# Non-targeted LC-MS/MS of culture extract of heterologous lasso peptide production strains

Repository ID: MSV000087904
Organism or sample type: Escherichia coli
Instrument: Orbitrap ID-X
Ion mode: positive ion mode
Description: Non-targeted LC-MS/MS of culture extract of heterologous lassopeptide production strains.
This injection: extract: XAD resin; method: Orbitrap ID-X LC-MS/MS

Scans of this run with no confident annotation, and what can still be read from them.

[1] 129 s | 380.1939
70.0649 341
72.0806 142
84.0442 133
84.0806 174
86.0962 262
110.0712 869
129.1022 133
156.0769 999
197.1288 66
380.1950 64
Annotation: Tentative composition C17H26N5O5+. (p = 0.74).
Annotated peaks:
- m/z 70.0649 C4H8N+
- m/z 72.0806 C4H10N+
- m/z 84.0442 C4H6NO+
- m/z 84.0806 C5H10N+
- m/z 86.0962 C5H12N+
- m/z 110.0712 C5H8N3+
- m/z 129.1022 C6H13N2O+
- m/z 156.0769 C6H10N3O2+
- m/z 197.1288 C10H17N2O2+
- m/z 380.1950 C17H26N5O5+ (precursor)

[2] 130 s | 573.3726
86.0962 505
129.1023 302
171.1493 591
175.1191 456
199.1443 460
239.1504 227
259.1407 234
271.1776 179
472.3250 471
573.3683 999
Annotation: Small ions: 171.1493 C9H19N2O+, 129.1023 C6H13N2O+, 86.0962 C5H12N+. Often a marker: 86.0962 (leucine or isoleucine immonium); isomers are possible. No formula scored well. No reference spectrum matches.

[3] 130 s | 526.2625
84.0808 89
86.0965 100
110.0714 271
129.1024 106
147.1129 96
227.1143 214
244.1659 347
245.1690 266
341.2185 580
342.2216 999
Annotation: Tentatively CC(C)CC(NC(=O)CNC(=O)C(N)CCC(=O)O)C(=O)NC(Cc1cnc[nH]1)C(=O)NC(C)C(=O)O or a related isomer (C22H35N7O8, [M+H]+). (p = 0.51).
Annotated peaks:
- m/z 84.0808 C5H10N+
- m/z 86.0965 C5H12N+
- m/z 110.0714 C5H8N3+
- m/z 129.1024 C6H13N2O+
- m/z 147.1129 C6H15N2O2+
- m/z 227.1143 C9H15N4O3+
- m/z 244.1659 C11H22N3O3+
Structure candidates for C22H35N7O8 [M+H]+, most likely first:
- CC(C)CC(NC(=O)CNC(=O)C(N)CCC(=O)O)C(=O)NC(Cc1cnc[nH]1)C(=O)NC(C)C(=O)O 10%
- other 90%

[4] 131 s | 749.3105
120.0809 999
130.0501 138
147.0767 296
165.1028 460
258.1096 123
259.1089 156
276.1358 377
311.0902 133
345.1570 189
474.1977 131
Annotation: Ion C32H45N8O13+, likely [M+H]+ of C32H44N8O13; structure open. (p = 0.88).
Annotated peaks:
- m/z 120.0809 C8H10N+
- m/z 130.0501 C5H8NO3+
- m/z 147.0767 C5H11N2O3+
- m/z 165.1028 C9H13N2O+
- m/z 259.1089 C14H15N2O3+
- m/z 276.1358 C16H20O4+•
Structure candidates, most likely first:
- C=C(NC(=O)C(CCC(N)=O)NC(=O)C(N)Cc1ccccc1)C(=O)NC(CCC(=O)O)C(=O)NC(CCC(=O)O)C(=O)NC(CCC(N)=O)C(=O)O as [M+H]+ (in silico) 16%
- NC(=O)CCC(NC(=O)C(CCC(=O)O)NC(=O)C(CCC(=O)O)NC(=O)C(CO)NC(=O)C(CCC(N)=O)NC(=O)C(N)Cc1ccccc1)C(=O)O as [M+H-H2O]+ 10%
- other 74%

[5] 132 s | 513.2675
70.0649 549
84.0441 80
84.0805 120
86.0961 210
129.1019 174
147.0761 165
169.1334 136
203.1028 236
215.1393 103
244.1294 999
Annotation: Ion C22H37N6O8+, likely [M+H]+ of C22H36N6O8; structure open. This scan alone may not settle the call. (p = 0.73).
Annotated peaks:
- m/z 70.0649 C4H8N+
- m/z 84.0441 C4H6NO+
- m/z 84.0805 C5H10N+
- m/z 86.0961 C5H12N+
- m/z 129.1019 C6H13N2O+
- m/z 147.0761 C5H11N2O3+
- m/z 169.1334 C9H17N2O+
- m/z 203.1028 C8H15N2O4+
- m/z 215.1393 C10H19N2O3+
- m/z 244.1294 C10H18N3O4+
Structure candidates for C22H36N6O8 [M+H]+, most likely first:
- CC(C)C(NC(=O)C1CCCN1C(=O)CN)C(=O)NCC(=O)N1CCCC1C(=O)NC(CO)C(=O)O 11%
- CC(NC(=O)C1CC(O)CN1C(=O)CNC(=O)C(NC(=O)C1CCCN1C(=O)CN)C(C)C)C(=O)O (in silico) 7%
- other 82%

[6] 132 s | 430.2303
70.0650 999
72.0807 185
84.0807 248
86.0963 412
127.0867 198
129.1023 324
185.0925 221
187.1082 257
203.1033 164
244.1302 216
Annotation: Tentative composition C18H32N5O7+. (p = 0.69).
Annotated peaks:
- m/z 70.0650 C4H8N+
- m/z 72.0807 C4H10N+
- m/z 84.0807 C5H10N+
- m/z 86.0963 C5H12N+
- m/z 127.0867 C6H11N2O+
- m/z 129.1023 C6H13N2O+
- m/z 185.0925 C8H13N2O3+
- m/z 187.1082 C8H15N2O3+
- m/z 203.1033 C8H15N2O4+
- m/z 244.1302 C10H18N3O4+

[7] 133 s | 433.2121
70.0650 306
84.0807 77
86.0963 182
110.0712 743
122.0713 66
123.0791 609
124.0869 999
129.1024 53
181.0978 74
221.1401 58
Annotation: Tentative composition C18H33N4O6S+. This scan alone may not settle the call. (p = 0.70).
Annotated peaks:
- m/z 70.0650 C4H8N+
- m/z 84.0807 C5H10N+
- m/z 86.0963 C5H12N+
- m/z 110.0712 C5H8N3+
- m/z 122.0713 C6H8N3+
- m/z 123.0791 C6H9N3+•
- m/z 124.0869 C6H10N3+
- m/z 129.1024 C6H13N2O+
- m/z 181.0978 C9H13N2O2+
- m/z 221.1401 C11H17N4O+

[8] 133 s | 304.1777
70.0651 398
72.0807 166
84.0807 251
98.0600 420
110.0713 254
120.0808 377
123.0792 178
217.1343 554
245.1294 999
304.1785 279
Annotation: Tentatively N=C(N)NCCCC1NC(=O)C(Cc2ccccc2)NC1=O or a related isomer (C15H21N5O2, [M+H]+). Class: Carboxylic acids and derivatives. (p = 0.53).
Annotated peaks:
- m/z 70.0651 C4H8N+
- m/z 72.0807 C4H10N+
- m/z 84.0807 C5H10N+
- m/z 98.0600 C5H8NO+
- m/z 110.0713 C5H8N3+
- m/z 120.0808 C8H10N+
- m/z 123.0792 C6H9N3+•
- m/z 217.1343 C13H17N2O+
- m/z 245.1294 C14H17N2O2+
- m/z 304.1785 C15H22N5O2+ (precursor)
Structure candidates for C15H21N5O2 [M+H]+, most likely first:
- N=C(N)NCCCC1NC(=O)C(Cc2ccccc2)NC1=O 53%
- CC1(CCNC(=N)N)NC(=O)C(Cc2ccccc2)NC1=O (in silico) 3%
- other 44%

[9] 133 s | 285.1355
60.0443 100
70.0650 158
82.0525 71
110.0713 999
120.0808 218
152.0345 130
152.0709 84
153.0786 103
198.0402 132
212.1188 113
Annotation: Tentative composition C15H17N4O2+. (p = 0.58).
Annotated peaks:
- m/z 60.0443 C2H6NO+
- m/z 70.0650 C4H8N+
- m/z 110.0713 C5H8N3+
- m/z 120.0808 C8H10N+
- m/z 152.0709 C8H10NO2+
- m/z 153.0786 C8H11NO2+•
- m/z 212.1188 C13H14N3+
Structure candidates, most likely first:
- CYCLO(-HIS-PHE), O=C1NC(Cc2cnc[nH]2)C(=O)NC1Cc1ccccc1 as [M+H]+ 26%
- Phe-his, NC(Cc1ccccc1)C(=O)NC(Cc1cnc[nH]1)C(=O)O as [M+H-H2O]+ 24%
- other 50%

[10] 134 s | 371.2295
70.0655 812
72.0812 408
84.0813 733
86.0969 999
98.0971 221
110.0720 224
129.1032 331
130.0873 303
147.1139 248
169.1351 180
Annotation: Ion C17H31N4O5+, likely [M+H]+ of C17H30N4O5; structure open. (p = 0.89).
Annotated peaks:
- m/z 70.0655 C4H8N+
- m/z 72.0812 C4H10N+
- m/z 84.0813 C5H10N+
- m/z 86.0969 C5H12N+
- m/z 98.0971 C6H12N+
- m/z 110.0720 C5H8N3+
- m/z 129.1032 C6H13N2O+
- m/z 130.0873 C6H12NO2+

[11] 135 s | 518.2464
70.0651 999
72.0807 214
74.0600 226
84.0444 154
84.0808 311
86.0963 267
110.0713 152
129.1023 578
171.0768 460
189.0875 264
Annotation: Ion C21H36N5O10+, likely [M+H]+ of C21H35N5O10; structure open. This scan alone may not settle the call. (p = 0.87).
Annotated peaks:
- m/z 70.0651 C4H8N+
- m/z 72.0807 C4H10N+
- m/z 74.0600 C3H8NO+
- m/z 84.0444 C4H6NO+
- m/z 84.0808 C5H10N+
- m/z 86.0963 C5H12N+
- m/z 110.0713 C5H8N3+
- m/z 129.1023 C6H13N2O+
- m/z 171.0768 C7H11N2O3+
- m/z 189.0875 C7H13N2O4+
Structure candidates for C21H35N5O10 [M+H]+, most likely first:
- CC(C)C(NC(=O)C1CCC(=O)N1)C(=O)NC(C(=O)NC(CO)C(=O)NC(C(=O)O)C(C)O)C(C)O (in silico) 16%
- other 84%

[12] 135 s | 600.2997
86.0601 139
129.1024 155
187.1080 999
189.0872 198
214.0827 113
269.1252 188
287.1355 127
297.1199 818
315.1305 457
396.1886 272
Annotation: Ion C25H42N7O10+, likely [M+H]+ of C25H41N7O10; structure open. This scan alone may not settle the call. (p = 0.74).
Annotated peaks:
- m/z 86.0601 C4H8NO+
- m/z 129.1024 C6H13N2O+
- m/z 187.1080 C8H15N2O3+
- m/z 189.0872 C7H13N2O4+
- m/z 214.0827 C8H12N3O4+
- m/z 269.1252 C11H17N4O4+
- m/z 287.1355 C11H19N4O5+
- m/z 297.1199 C12H17N4O5+
- m/z 315.1305 C12H19N4O6+
- m/z 396.1886 C17H26N5O6+

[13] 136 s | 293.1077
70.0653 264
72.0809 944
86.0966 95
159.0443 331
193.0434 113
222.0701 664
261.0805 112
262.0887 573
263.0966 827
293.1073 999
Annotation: Precursor loses CH2O to 263.0966, CH4O to 261.0805. Small ions: 86.0966 C5H12N+, 72.0809 C4H10N+, 70.0653 C4H8N+. Often a marker: 70.0653 (proline immonium); isomers are possible. Tentative formulas, best first: C13H17N4O2S+, score 0.46. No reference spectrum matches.

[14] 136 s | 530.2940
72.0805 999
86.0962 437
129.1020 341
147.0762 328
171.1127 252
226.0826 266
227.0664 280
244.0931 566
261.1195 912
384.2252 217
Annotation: Tentatively CCC(C)C(N)C(=O)NCC(=O)NC(C(=O)NC(CC(N)=O)C(=O)NC(CCC(N)=O)C(=O)O)C(C)C or a related isomer (C22H39N7O8, [M+H]+). Class: Polypeptides. (p = 0.51).
Annotated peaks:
- m/z 72.0805 C4H10N+
- m/z 86.0962 C5H12N+
- m/z 129.1020 C6H13N2O+
- m/z 147.0762 C5H11N2O3+
- m/z 171.1127 C8H15N2O2+
- m/z 226.0826 C9H12N3O4+
- m/z 227.0664 C9H11N2O5+
- m/z 244.0931 C9H14N3O5+
- m/z 261.1195 C9H17N4O5+
- m/z 384.2252 C17H30N5O5+
Structure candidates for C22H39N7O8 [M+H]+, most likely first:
- CCC(C)C(N)C(=O)NCC(=O)NC(C(=O)NC(CC(N)=O)C(=O)NC(CCC(N)=O)C(=O)O)C(C)C 31%
- other 69%

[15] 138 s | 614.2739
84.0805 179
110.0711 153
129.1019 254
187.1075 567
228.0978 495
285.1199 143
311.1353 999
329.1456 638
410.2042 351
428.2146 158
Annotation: Small ions: 110.0711 C5H8N3+, 84.0805 C5H10N+. Often a marker: 110.0711 (histidine immonium), 84.0805 (lysine or pipecolate immonium); isomers are possible. No formula scored well. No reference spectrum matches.

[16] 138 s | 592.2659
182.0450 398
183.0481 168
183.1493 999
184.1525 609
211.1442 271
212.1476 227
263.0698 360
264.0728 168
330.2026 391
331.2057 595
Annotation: No formula scored well. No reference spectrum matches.

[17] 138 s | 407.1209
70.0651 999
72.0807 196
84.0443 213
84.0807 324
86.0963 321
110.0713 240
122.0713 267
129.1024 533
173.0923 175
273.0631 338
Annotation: Ion C17H19N4O8+, likely [M+H]+ of C17H18N4O8; structure open. This scan alone may not settle the call. (p = 0.74).
Annotated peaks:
- m/z 70.0651 C4H8N+
- m/z 72.0807 C4H10N+
- m/z 84.0443 C4H6NO+
- m/z 84.0807 C5H10N+
- m/z 86.0963 C5H12N+
- m/z 110.0713 C5H8N3+
- m/z 122.0713 C6H8N3+
- m/z 129.1024 C6H13N2O+
- m/z 173.0923 C7H13N2O3+

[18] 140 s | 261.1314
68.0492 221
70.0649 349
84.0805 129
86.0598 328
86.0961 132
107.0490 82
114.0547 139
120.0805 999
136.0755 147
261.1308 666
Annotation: Small ions: 120.0805 C8H10N+, 114.0547 C5H8NO2+, 86.0961 C5H12N+, 86.0598 C4H8NO+, 84.0805 C5H10N+, 70.0649 C4H8N+, 68.0492 C4H6N+. Often a marker: 120.0805 (phenylalanine immonium), 70.0649 (proline immonium); isomers are possible. No formula scored well. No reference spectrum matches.

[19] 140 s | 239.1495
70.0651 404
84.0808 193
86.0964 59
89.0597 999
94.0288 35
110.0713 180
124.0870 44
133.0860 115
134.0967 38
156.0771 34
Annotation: Small ions: 110.0713 C5H8N3+, 89.0597 C4H9O2+, 86.0964 C5H12N+, 84.0808 C5H10N+, 70.0651 C4H8N+. Often a marker: 110.0713 (histidine immonium), 89.0597 (polyethylene glycol unit), 84.0808 (lysine or pipecolate immonium); isomers are possible. No formula scored well. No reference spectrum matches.

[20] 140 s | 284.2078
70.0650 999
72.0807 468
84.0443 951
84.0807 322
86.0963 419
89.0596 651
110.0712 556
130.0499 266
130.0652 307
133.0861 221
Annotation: Tentative composition C12H30NO6+. This scan alone may not settle the call. (p = 0.78).
Annotated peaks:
- m/z 89.0596 C4H9O2+

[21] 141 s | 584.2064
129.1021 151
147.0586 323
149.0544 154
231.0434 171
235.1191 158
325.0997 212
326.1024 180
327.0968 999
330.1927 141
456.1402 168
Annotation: Ion C21H38N5O10S2+, likely [M+H]+ of C21H37N5O10S2; structure open. This scan alone may not settle the call. (p = 0.86).
Annotated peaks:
- m/z 129.1021 C6H13N2O+
- m/z 147.0586 C5H11N2OS+
- m/z 327.0968 C9H19N4O7S+
- m/z 456.1402 C14H26N5O10S+
Structure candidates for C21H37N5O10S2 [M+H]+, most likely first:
- CC(C)(CO)C(O)C(=O)NCCC(=O)NCCSSCC(NC(=O)CCC(N)C(=O)O)C(=O)NCC(=O)O (in silico) 16%
- other 84%

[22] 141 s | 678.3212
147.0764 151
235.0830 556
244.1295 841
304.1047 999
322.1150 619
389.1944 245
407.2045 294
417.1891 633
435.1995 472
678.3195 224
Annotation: Tentative composition C29H44N9O10+. Class: Polypeptides. (p = 0.85).
Annotated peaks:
- m/z 147.0764 C5H11N2O3+
- m/z 235.0830 C10H11N4O3+
- m/z 244.1295 C10H18N3O4+
- m/z 678.3195 C29H44N9O10+ (precursor)

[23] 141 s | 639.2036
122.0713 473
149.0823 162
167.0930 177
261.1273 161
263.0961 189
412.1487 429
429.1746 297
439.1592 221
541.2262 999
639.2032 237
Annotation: Precursor loses H3PO4 to 541.2262. Small ions: 149.0823 C7H9N4+, 122.0713 C6H8N3+. No formula scored well. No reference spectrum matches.

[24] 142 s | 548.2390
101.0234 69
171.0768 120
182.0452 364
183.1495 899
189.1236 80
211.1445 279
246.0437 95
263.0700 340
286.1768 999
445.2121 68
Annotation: Tentative composition C22H38N5O9S+. (p = 0.56).
Annotated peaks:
- m/z 101.0234 C4H5O3+
- m/z 171.0768 C7H11N2O3+
- m/z 182.0452 C8H8NO4+
- m/z 183.1495 C10H19N2O+
- m/z 189.1236 C8H17N2O3+
- m/z 211.1445 C11H19N2O2+
- m/z 286.1768 C13H24N3O4+
- m/z 445.2121 C19H33N4O6S+

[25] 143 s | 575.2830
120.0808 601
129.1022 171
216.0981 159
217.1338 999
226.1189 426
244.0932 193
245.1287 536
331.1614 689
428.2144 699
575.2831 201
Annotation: Likely NC(=O)CCC(NC(=O)C1CCCN1C(=O)C1CCCN1C(=O)C(N)Cc1ccccc1)C(=O)NC(CO)C(=O)O or a close isomer (C27H38N6O8, [M+H]+). Class: Polypeptides. (p = 0.78).
Annotated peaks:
- m/z 120.0808 C8H10N+
- m/z 129.1022 C6H13N2O+
- m/z 216.0981 C8H14N3O4+
- m/z 217.1338 C13H17N2O+
- m/z 226.1189 C10H16N3O3+
- m/z 244.0932 C9H14N3O5+
- m/z 245.1287 C14H17N2O2+
- m/z 331.1614 C13H23N4O6+
- m/z 428.2144 C18H30N5O7+
- m/z 575.2831 C27H39N6O8+ (precursor)
Structure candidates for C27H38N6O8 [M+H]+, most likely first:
- NC(=O)CCC(NC(=O)C1CCCN1C(=O)C1CCCN1C(=O)C(N)Cc1ccccc1)C(=O)NC(CO)C(=O)O 78%
- other 22%

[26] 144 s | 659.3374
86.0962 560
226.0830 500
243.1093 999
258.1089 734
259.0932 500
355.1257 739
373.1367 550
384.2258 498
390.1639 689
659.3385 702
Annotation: Ion C27H47N8O11+, likely [M+H]+ of C27H46N8O11; structure open. (p = 0.87).
Annotated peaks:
- m/z 86.0962 C5H12N+
- m/z 659.3385 C27H47N8O11+ (precursor)
Structure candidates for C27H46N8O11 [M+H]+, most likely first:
- CCC(C)C(N)C(=O)NCC(=O)NC(C(=O)NC(CC(N)=O)C(=O)NC(CCC(N)=O)C(=O)NC(CCC(=O)O)C(=O)O)C(C)C (in silico) 16%
- other 84%

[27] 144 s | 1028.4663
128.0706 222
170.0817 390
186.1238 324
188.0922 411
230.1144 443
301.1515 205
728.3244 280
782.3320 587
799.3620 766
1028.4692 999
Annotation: Small ions: 170.0817 C8H12NO3+, 128.0706 C6H10NO2+. No formula scored well. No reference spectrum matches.

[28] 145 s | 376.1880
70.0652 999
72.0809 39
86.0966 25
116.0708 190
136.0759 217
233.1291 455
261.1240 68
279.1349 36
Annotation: Tentatively Pro-Tyr-Pro, O=C(NC(Cc1ccc(O)cc1)C(=O)N1CCCC1C(=O)O)C1CCCN1 or a related isomer (C19H25N3O5, [M+H]+). (p = 0.68).
Annotated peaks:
- m/z 70.0652 C4H8N+
- m/z 116.0708 C5H10NO2+
- m/z 136.0759 C8H10NO+
- m/z 233.1291 C13H17N2O2+
- m/z 261.1240 C14H17N2O3+
Structure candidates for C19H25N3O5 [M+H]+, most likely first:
- Pro-Tyr-Pro, O=C(NC(Cc1ccc(O)cc1)C(=O)N1CCCC1C(=O)O)C1CCCN1 68%
- Tyr-Pro-Pro, NC(Cc1ccc(O)cc1)C(=O)N1CCCC1C(=O)N1CCCC1C(=O)O 3%
- other 29%

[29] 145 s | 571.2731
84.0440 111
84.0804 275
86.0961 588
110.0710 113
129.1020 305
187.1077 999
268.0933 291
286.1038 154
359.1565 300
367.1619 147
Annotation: Tentative composition C24H39N6O10+. (p = 0.82).
Annotated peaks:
- m/z 84.0440 C4H6NO+
- m/z 84.0804 C5H10N+
- m/z 86.0961 C5H12N+
- m/z 110.0710 C5H8N3+
- m/z 129.1020 C6H13N2O+
- m/z 187.1077 C8H15N2O3+
- m/z 268.0933 C11H14N3O5+
- m/z 286.1038 C11H16N3O6+
- m/z 359.1565 C14H23N4O7+
- m/z 367.1619 C16H23N4O6+

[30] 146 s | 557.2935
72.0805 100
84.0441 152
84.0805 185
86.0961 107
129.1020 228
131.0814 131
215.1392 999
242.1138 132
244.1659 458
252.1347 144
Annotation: Tentative composition C24H41N6O9+. (p = 0.56).
Annotated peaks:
- m/z 72.0805 C4H10N+
- m/z 84.0441 C4H6NO+
- m/z 84.0805 C5H10N+
- m/z 86.0961 C5H12N+
- m/z 129.1020 C6H13N2O+
- m/z 131.0814 C5H11N2O2+
- m/z 215.1392 C10H19N2O3+
- m/z 242.1138 C10H16N3O4+
- m/z 244.1659 C11H22N3O3+
- m/z 252.1347 C12H18N3O3+
